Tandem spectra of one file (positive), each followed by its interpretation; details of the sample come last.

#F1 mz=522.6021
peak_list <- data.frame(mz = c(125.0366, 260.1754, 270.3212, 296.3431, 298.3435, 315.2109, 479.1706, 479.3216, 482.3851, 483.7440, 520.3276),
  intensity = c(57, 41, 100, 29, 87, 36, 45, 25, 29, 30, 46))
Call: Ion formula probably C36H76N+. A better scan would help confirm this. Elutes at 480 s.

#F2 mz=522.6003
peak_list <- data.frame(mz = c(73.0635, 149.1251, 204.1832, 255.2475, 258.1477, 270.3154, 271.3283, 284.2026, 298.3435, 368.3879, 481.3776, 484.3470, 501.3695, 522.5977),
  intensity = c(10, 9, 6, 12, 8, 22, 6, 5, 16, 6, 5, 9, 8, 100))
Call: Ion formula probably C36H76N+. A better scan would help confirm this. Elutes at 478 s.

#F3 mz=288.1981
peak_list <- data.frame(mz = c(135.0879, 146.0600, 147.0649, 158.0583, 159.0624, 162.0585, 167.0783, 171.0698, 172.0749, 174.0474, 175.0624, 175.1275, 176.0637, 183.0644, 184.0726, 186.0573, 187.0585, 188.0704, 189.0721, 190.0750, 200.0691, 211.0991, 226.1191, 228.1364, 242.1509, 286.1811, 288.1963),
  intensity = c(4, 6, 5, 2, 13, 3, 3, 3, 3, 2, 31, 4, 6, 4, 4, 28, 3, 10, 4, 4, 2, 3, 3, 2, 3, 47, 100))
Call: Likely calcium adduct ion: CaC17H30N+. Elutes at 457 s.

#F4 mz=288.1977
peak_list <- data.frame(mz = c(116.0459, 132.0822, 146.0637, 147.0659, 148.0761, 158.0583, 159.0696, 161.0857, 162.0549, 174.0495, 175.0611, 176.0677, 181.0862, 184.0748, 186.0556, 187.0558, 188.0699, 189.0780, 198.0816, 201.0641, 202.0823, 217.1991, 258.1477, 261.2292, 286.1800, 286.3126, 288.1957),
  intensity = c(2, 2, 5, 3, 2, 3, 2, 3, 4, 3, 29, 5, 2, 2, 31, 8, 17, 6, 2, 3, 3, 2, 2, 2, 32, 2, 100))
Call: The ion is C18H26NO2+. Elutes at 448 s.

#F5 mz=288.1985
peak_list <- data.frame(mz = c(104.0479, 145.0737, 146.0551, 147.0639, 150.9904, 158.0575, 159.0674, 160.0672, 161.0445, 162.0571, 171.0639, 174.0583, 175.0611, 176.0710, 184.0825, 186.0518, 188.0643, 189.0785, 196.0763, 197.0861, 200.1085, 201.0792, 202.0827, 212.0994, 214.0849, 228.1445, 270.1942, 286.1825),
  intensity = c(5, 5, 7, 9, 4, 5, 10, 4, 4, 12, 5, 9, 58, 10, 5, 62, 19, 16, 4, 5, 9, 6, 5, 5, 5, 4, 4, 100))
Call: Likely calcium adduct ion: CaC17H30N+. Elutes at 454 s.

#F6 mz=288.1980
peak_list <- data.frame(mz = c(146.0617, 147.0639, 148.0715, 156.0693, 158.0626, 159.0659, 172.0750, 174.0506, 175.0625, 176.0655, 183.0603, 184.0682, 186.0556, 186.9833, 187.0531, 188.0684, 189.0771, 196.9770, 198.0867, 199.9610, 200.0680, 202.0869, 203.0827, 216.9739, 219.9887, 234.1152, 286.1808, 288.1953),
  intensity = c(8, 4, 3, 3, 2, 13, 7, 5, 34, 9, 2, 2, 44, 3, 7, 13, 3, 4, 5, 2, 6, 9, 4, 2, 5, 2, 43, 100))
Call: The ion is C18H26NO2+. Elutes at 434 s.

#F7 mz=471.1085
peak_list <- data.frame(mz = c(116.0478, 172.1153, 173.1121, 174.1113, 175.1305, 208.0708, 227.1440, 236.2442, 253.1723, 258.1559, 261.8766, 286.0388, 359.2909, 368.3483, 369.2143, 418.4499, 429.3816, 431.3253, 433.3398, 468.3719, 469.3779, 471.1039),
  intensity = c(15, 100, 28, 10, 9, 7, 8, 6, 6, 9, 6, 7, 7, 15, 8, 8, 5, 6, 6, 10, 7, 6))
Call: The ion is C26H16N4NaO4+. This ion alone may not settle the call. Elutes at 453 s.

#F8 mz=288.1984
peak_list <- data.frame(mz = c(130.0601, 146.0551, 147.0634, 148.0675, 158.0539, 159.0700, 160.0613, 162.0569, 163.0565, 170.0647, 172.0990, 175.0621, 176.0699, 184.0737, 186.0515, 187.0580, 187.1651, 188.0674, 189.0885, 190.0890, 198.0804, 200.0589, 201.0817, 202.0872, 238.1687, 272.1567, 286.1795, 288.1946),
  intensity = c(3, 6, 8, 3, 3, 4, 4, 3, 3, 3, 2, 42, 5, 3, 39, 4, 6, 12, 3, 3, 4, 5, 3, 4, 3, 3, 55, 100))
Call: Likely calcium adduct ion: CaC17H30N+. Elutes at 459 s.

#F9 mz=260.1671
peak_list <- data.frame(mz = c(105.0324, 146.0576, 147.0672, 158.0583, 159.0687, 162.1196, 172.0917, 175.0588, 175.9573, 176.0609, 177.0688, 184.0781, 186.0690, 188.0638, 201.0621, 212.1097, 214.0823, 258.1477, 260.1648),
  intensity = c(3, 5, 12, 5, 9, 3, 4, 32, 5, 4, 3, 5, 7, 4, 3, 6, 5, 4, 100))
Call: Ion formula probably C16H22NO2+. A better scan would help confirm this. Elutes at 479 s.

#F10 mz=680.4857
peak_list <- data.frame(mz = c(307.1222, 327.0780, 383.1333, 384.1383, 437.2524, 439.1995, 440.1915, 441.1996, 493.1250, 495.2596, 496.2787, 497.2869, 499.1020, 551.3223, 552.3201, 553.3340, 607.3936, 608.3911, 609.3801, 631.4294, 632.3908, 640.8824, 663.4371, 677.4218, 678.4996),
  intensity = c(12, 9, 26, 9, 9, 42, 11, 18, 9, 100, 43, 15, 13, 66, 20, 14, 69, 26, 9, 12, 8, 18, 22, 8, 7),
  assignment = c(NA, NA, NA, NA, NA, "C26H32O4P+", NA, NA, NA, NA, NA, "C30H42O4P+ (loss of C12H25N)", NA, "C34H48O4P+ (loss of C8H19N)", "C33H47NO4P+ (loss of C9H20)", NA, "C38H56O4P+ (loss of C4H11N)", "C37H55NO4P+ (loss of C5H12)", NA, "C41H60O3P+ (loss of CH7NO)", NA, NA, NA, NA, NA))
Call: Ion formula probably C42H67NO4P+. A better scan would help confirm this. Elutes at 467 s.

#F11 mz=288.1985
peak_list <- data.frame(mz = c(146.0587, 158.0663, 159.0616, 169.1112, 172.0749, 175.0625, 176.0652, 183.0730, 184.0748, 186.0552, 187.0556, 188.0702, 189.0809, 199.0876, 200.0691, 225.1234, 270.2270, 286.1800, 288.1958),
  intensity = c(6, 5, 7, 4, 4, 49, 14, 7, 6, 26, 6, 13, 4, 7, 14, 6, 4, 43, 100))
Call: Likely calcium adduct ion: CaC17H30N+. Elutes at 478 s.

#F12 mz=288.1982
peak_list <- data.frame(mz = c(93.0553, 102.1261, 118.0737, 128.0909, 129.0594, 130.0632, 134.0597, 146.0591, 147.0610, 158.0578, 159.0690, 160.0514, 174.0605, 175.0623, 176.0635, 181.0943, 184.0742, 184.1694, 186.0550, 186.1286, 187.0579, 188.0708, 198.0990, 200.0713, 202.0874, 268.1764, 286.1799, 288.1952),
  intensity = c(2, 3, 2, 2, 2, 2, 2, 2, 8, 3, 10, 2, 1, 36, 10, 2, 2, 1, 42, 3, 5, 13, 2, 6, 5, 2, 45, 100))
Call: The ion is C18H26NO2+. Elutes at 444 s.

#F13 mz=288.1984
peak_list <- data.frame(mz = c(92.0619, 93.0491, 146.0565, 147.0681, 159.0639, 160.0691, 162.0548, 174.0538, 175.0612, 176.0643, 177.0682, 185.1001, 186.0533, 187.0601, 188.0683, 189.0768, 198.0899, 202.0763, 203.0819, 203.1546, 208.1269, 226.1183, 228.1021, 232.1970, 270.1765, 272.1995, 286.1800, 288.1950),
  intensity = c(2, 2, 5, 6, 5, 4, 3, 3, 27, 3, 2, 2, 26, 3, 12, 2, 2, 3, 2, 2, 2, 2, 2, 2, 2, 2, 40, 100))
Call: Likely calcium adduct ion: CaC17H30N+. Elutes at 438 s.

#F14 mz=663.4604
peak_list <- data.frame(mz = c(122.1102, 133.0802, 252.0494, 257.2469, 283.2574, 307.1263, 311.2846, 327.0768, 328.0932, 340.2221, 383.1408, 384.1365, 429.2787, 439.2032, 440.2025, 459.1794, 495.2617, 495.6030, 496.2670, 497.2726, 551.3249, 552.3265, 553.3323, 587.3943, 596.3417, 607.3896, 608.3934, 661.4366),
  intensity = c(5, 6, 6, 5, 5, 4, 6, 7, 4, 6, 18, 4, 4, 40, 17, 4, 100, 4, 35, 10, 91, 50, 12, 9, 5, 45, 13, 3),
  assignment = c(NA, NA, NA, NA, NA, NA, NA, NA, NA, NA, "C22H24O4P+", NA, NA, "C26H32O4P+", NA, NA, "C30H40O4P+ (loss of C12H24)", NA, NA, NA, "C34H48O4P+ (loss of C8H16)", NA, NA, NA, NA, "C38H56O4P+ (loss of C4H8)", NA, NA))
Call: [M+H]+ of C42H63O4P, probably Tris(2,4-di-tert-butylphenyl)phosphate, CC(C)(C)c1ccc(OP(=O)(Oc2ccc(C(C)(C)C)cc2C(C)(C)C)Oc2ccc(C(C)(C)C)cc2C(C)(C)C)c(C(C)(C)C)c1. Class: Organic phosphoric acids and derivatives. Elutes at 463 s.
Structure candidates for C42H63O4P [M+H]+, most likely first: Tris(2,4-di-tert-butylphenyl)phosphate, CC(C)(C)c1ccc(OP(=O)(Oc2ccc(C(C)(C)C)cc2C(C)(C)C)Oc2ccc(C(C)(C)C)cc2C(C)(C)C)c(C(C)(C)C)c1, p=0.83; not listed, p=0.17

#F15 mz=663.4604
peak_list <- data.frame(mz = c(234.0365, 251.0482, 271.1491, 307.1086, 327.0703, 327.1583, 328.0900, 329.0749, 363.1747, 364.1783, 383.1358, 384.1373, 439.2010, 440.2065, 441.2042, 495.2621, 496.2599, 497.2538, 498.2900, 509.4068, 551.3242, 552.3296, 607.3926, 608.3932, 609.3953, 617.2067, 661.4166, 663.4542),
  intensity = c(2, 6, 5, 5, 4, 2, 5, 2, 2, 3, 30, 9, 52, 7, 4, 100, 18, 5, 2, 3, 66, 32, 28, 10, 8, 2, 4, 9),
  assignment = c(NA, NA, "C21H19+", NA, NA, NA, NA, NA, NA, NA, NA, NA, "C26H32O4P+", NA, NA, "C30H40O4P+ (loss of C12H24)", NA, NA, NA, NA, "C34H48O4P+ (loss of C8H16)", NA, "C38H56O4P+ (loss of C4H8)", NA, NA, NA, NA, "precursor"))
Call: [M+H]+ of C42H63O4P, probably Tris(2,4-di-tert-butylphenyl)phosphate, CC(C)(C)c1ccc(OP(=O)(Oc2ccc(C(C)(C)C)cc2C(C)(C)C)Oc2ccc(C(C)(C)C)cc2C(C)(C)C)c(C(C)(C)C)c1. Class: Organic phosphoric acids and derivatives. Elutes at 473 s.
Structure candidates for C42H63O4P [M+H]+, most likely first: Tris(2,4-di-tert-butylphenyl)phosphate, CC(C)(C)c1ccc(OP(=O)(Oc2ccc(C(C)(C)C)cc2C(C)(C)C)Oc2ccc(C(C)(C)C)cc2C(C)(C)C)c(C(C)(C)C)c1, p=0.83; not listed, p=0.17

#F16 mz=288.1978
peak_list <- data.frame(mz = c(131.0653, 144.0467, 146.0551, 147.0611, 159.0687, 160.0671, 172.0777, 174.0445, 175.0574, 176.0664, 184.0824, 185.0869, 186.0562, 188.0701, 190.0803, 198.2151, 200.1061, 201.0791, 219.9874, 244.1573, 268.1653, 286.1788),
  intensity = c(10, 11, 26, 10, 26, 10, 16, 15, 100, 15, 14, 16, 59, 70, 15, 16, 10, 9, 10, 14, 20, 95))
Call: Ion formula probably C18H26NO2+. A better scan would help confirm this. Elutes at 488 s.

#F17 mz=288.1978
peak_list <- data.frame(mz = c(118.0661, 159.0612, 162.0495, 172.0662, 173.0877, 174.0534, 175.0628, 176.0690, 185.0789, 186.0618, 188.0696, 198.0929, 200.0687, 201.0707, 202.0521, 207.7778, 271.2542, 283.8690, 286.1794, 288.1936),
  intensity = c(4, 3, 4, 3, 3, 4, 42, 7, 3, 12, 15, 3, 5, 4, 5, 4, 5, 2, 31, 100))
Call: Ion formula probably C18H26NO2+. A better scan would help confirm this. Elutes at 482 s.

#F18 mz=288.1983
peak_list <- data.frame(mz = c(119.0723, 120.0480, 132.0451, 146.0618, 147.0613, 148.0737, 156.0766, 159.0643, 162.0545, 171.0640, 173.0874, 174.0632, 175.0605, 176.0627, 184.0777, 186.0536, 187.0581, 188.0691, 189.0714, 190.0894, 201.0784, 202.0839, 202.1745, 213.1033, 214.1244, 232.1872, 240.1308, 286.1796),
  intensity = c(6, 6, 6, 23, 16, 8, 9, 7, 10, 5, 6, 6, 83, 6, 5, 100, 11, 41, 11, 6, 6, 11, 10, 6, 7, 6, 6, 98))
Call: The ion is C18H26NO2+. Elutes at 447 s.

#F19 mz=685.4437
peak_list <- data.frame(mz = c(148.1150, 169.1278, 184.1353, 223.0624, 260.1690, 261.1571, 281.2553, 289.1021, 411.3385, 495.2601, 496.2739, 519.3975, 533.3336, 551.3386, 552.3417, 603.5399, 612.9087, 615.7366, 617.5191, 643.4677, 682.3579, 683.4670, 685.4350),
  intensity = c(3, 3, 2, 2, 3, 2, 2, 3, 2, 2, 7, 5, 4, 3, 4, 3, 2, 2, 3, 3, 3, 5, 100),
  assignment = c(NA, NA, NA, NA, NA, "C11H27NaO3P+", NA, NA, NA, NA, NA, NA, NA, NA, NA, NA, NA, NA, NA, NA, NA, NA, "precursor"))
Call: [M+Na]+ of C42H63O4P, probably Tris(2,4-di-tert-butylphenyl)phosphate, CC(C)(C)c1ccc(OP(=O)(Oc2ccc(C(C)(C)C)cc2C(C)(C)C)Oc2ccc(C(C)(C)C)cc2C(C)(C)C)c(C(C)(C)C)c1. This ion alone may not settle the call. Elutes at 477 s.

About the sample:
Organism or sample type: Pseudomonas aeruginosa
Mass spectrometer: microTOF LC
Run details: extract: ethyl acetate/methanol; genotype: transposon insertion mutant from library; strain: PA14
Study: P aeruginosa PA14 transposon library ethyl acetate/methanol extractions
Tags: proteomics
MassIVE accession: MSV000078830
